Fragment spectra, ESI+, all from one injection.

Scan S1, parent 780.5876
294.315 3
307.300 3
389.305 72 <C25H41O3+>
392.292 36
417.337 3
466.330 2
512.313 6 <C27H47NO6P+>
639.569 26 <C43H75O3+>
762.575 3 <C45H81NO6P+>
780.586 100 <C45H83NO7P+ (precursor)>
Result: A weak lead: PE O-40:5, C45H82NO7P, [M+H]+. Retention time: 458 s.

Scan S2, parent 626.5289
237.224 2
239.235 2 <C16H31O+>
311.252 2
313.272 3 <C19H37O3+>
327.249 5
327.270 3 <C23H35O+>
339.298 2
353.268 45 <C21H37O4+>
355.282 55 <C21H39O4+>
381.297 7 <C23H41O4+>
409.331 1
521.449 4
549.488 25 <C35H65O4+>
577.504 2
577.537 2
591.538 2
608.611 4
609.519 2
626.532 100 <C37H72NO6+ (precursor)>
Result: Ion formula probably C37H72NO6+. Retention time: 476 s.

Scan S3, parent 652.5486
245.225 2
263.236 5 <C18H31O+>
353.267 4 <C21H37O4+>
355.284 38 <C21H39O4+>
379.283 53 <C23H39O4+>
381.300 10 <C23H41O4+>
407.314 11 <C25H43O4+>
547.470 13 <C35H63O4+>
575.501 34 <C37H67O4+>
634.628 4
635.537 1
652.548 100 <C39H74NO6+ (precursor)>
Result: Ion formula probably C39H74NO6+. Retention time: 480 s.

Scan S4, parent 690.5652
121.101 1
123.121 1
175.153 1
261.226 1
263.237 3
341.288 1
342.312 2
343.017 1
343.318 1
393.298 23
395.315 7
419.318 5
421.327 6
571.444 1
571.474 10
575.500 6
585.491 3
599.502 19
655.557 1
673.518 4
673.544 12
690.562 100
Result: Neutral losses: NH3 to 673.544, C3H9NO2 to 599.502. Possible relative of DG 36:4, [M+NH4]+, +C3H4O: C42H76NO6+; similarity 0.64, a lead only. Retention time: 481 s.

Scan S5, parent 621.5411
247.242 4 <C18H31+>
262.252 30
263.257 23
264.261 3
265.249 6
265.273 5
266.275 3
280.262 6
281.270 4
337.275 14 <C21H37O3+>
338.211 2
338.279 7
339.289 69 <C21H39O3+>
340.291 18
341.307 13 <C21H41O3+>
529.495 3
585.574 8
585.603 3
603.537 100 <C39H71O4+>
603.587 81
604.541 5
621.546 80 <C39H73O5+ (precursor)>
Result: Ion formula probably C39H73O5+. Retention time: 483 s.

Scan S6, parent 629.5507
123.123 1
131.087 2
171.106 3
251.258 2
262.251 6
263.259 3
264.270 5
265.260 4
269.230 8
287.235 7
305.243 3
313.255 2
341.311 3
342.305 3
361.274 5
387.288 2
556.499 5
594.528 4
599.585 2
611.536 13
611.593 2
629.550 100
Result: Ion formula probably C41H73O4+. Retention time: 485 s.

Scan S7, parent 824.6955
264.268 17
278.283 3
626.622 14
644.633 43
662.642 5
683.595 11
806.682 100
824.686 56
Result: Neutral losses: H2O to 806.682, C6H12O6 to 644.633. Retention time: 487 s.

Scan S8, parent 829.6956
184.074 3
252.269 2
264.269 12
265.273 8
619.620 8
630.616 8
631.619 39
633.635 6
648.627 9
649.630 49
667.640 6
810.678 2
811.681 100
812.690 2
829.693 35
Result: Ion formula C48H94NO9+; adduct and structure open. Likely class: Sphingolipids. What was isolated is the M+1 isotope of that ion. Retention time: 487 s.

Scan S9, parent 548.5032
107.050 19 <C7H7O+>
149.060 37 <C9H9O2+>
163.112 6 <C11H15O+>
167.070 18 <C9H11O3+>
205.120 3
219.173 3
418.027 2
419.348 100
475.413 78 <C31H55O3+>
531.477 10 <C35H63O3+>
548.504 57 <C35H66NO3+ (precursor)>
Result: Ion formula C35H66NO3+; adduct and structure open. Likely class: Fatty Acyls. Retention time: 490 s.

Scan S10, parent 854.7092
184.073 6
264.268 4
290.282 10 <C20H36N+>
644.630 6 <C43H82NO2+>
656.630 34
658.643 4
674.641 39 <C44H84NO3+>
692.655 4 <C44H86NO4+>
836.692 100 <C50H94NO8+>
Result: A weak lead: HexCer 44:2;O3, C50H95NO9, [M+H]+. Retention time: 493 s.

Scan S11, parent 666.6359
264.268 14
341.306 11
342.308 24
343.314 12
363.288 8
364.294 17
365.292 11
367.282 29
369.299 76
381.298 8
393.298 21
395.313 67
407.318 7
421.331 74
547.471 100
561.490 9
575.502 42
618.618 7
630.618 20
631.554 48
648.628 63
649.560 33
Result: Ion formula C42H84NO4+; adduct and structure open. Retention time: 494 s.

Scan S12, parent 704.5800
261.222 3 <C18H29O+>
263.235 2 <C18H31O+>
405.297 14 <C25H41O4+>
407.315 42 <C25H43O4+>
409.329 17 <C25H45O4+>
599.501 43 <C39H67O4+>
669.543 2 <C43H73O5+>
687.552 14 <C43H75O6+>
704.579 100 <C43H78NO6+ (precursor)>
Result: C43H78NO6+; most likely C43H74O6 as [M+NH4]+. No structure assigned. Likely class: Glycerolipids. Retention time: 496 s.

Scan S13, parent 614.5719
264.269 99 <C18H34N+>
313.274 35 <C19H37O3+>
341.305 38 <C21H41O3+>
368.391 3
579.533 100 <C37H71O4+>
597.545 4 <C37H73O5+>
Result: Ion formula C37H76NO5+; adduct and structure open. Likely class: Glycerolipids. A better scan would help confirm this. Retention time: 498 s.

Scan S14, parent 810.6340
184.074 2
264.270 3 <C18H34N+>
294.318 1
307.299 1
388.261 1
390.274 2 <C20H41NO4P+>
392.292 10
395.353 1 <C25H47O3+>
419.352 24 <C27H47O3+>
421.368 5 <C27H49O3+>
423.382 1 <C27H51O3+>
542.357 2 <C29H53NO6P+>
612.608 2 <C42H78NO+>
627.528 1
630.618 8 <C42H80NO2+>
648.624 1
651.603 1
669.618 11 <C45H81O3+>
751.518 1
792.667 15
808.050 1
810.635 100 <C47H89NO7P+ (precursor)>
Result: Ion formula probably C47H89NO7P+. Another ion of the same compound would help confirm this. Retention time: 504 s.

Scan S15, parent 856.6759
184.073 15 <C5H15NO4P+>
310.311 1
384.384 1
658.643 2
676.659 20 <C44H86NO3+>
694.669 33 <C44H88NO4+>
838.711 1
853.946 1
856.679 100 <C49H95NO8P+ (precursor)>
Result: C49H95NO8P+; most likely C49H94NO8P as [M+H]+. No structure assigned. Retention time: 505 s.

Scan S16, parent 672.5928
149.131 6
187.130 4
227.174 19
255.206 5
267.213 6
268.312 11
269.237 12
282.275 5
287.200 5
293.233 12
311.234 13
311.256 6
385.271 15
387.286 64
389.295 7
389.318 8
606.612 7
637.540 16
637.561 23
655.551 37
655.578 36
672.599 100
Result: Neutral losses: H2O + NH3 to 637.561. Retention time: 506 s.

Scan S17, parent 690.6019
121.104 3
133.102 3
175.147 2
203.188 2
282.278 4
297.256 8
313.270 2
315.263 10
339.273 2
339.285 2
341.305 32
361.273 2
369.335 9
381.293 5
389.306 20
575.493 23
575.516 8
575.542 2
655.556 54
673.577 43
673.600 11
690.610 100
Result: Neutral losses: NH3 to 673.577. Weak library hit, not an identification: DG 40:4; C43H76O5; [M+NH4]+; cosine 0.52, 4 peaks. Retention time: 506 s.

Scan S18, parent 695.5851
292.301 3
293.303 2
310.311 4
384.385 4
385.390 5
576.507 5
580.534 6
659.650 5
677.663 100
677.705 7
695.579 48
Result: Reads as inorganic or metal-containing ion. Retention time: 506 s.

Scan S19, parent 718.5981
261.219 1
263.235 2
282.280 4 <C18H36NO+>
339.289 4 <C21H39O3+>
419.312 6
421.330 58 <C26H45O4+>
423.346 7 <C26H47O4+>
577.509 1
599.500 47 <C39H67O4+>
603.527 2
683.559 2
701.569 18 <C44H77O6+>
718.595 100 <C44H80NO6+ (precursor)>
Result: C44H80NO6+; most likely C44H76O6 as [M+NH4]+. No structure assigned. Retention time: 506 s.

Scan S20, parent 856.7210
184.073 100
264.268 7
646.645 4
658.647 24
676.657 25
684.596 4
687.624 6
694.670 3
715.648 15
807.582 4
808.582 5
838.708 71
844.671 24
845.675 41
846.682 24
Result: Neutral losses: H2O to 838.708, C6H12O6 to 676.657. Retention time: 520 s.

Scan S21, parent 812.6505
184.073 4 <C5H15NO4P+>
264.267 5 <C18H34N+>
307.298 1
339.289 2 <C21H39O3+>
390.276 6 <C20H41NO4P+>
392.292 6
393.334 1 <C25H45O3+>
395.351 1 <C25H47O3+>
418.300 1
420.323 1
421.366 17 <C27H49O3+>
423.381 15 <C27H51O3+>
474.367 2 <C26H53NO4P+>
544.374 1
546.387 1
614.617 3
627.530 1
632.629 10
650.643 2 <C42H84NO3+>
671.632 9 <C45H83O3+>
794.678 25
812.652 100 <C47H91NO7P+ (precursor)>
Result: Ion formula C47H91NO7P+; adduct and structure open. Likely class: Glycerophospholipids. Retention time: 525 s.

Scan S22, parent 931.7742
184.073 9 <C5H15NO4P+>
844.675 100 <C48H95NO8P+>
872.700 4
873.695 28
931.767 16
Result: A weak lead: PC 45:1, C53H104NO8P, [M+NH4]+. A better scan would help confirm this. Retention time: 528 s.

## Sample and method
Source: Mus musculus
Genotype: db/db
Health: diabetic
Material: sciatic nerve
Enos background: +/+
Title: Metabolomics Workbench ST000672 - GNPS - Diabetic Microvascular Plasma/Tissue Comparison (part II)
